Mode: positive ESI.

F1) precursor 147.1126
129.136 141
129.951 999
Ion formula probably C6H15N2O2+. Some main peaks are unassigned, so the spectrum may be mixed. Observed at 10.4 min. CE 35.

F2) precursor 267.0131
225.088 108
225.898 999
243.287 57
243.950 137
Likely inorganic or metal-containing ion. Confidence 0.65. Observed at 9.7 min. CE 35.

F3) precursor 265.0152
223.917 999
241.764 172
Likely inorganic or metal-containing ion. A better scan would help confirm this. Confidence 0.78. Observed at 10.1 min. CE 35.

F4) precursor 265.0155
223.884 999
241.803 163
Likely inorganic or metal-containing ion. Confidence 0.80. Observed at 9.7 min. CE 35.

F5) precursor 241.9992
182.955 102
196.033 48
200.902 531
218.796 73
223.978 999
Likely inorganic or metal-containing ion. Confidence 0.65. Observed at 10.1 min. CE 35.

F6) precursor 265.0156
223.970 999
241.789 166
Likely inorganic or metal-containing ion. A better scan would help confirm this. Confidence 0.78. Observed at 9.7 min. CE 35.

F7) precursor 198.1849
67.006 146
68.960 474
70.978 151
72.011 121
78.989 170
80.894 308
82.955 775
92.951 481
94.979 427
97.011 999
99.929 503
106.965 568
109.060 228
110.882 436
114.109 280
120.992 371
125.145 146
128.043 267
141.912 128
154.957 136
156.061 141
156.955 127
Ion formula probably C12H24NO+. Some main peaks are unassigned, so the spectrum may be mixed. Observed at 10.4 min. CE 35.

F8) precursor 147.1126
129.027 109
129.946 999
Ion formula probably C6H15N2O2+. Some main peaks are unassigned, so the spectrum may be mixed. Observed at 10.5 min. CE 35.

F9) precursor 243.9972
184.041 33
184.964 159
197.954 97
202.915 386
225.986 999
Likely inorganic or metal-containing ion. Confidence 0.65. Observed at 9.8 min. CE 35.

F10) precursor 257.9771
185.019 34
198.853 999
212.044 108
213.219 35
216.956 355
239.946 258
Likely inorganic or metal-containing ion. Confidence 0.65. Observed at 9.8 min. CE 35.

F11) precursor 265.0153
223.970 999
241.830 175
Likely inorganic or metal-containing ion. A better scan would help confirm this. Confidence 0.78. Observed at 10.1 min. CE 35.

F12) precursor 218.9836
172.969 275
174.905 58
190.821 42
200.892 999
Likely inorganic or metal-containing ion. Confidence 0.65. Observed at 9.9 min. CE 35.

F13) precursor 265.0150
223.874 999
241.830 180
Likely inorganic or metal-containing ion. A better scan would help confirm this. Confidence 0.78. Observed at 10.2 min. CE 35.

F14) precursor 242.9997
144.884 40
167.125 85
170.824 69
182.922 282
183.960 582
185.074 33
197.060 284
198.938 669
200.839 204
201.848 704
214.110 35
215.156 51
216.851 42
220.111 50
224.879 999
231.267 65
Likely inorganic or metal-containing ion. Confidence 0.65. Observed at 10.1 min. CE 35.

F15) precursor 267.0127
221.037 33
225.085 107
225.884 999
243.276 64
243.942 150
Likely inorganic or metal-containing ion. Confidence 0.65. Observed at 10.1 min. CE 35.

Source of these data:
Listed for the study as a whole: Petroselinum crispum, blank sample
Instrument: LTQ-FT (Thermo Fisher Scientific)
Sample: treatment: cultivation shelf grown, 34S labeled; organism: Petroselinum crispum; cultivar: Paramount; tissue: shoot
Title: LC-MS analysis of parsley
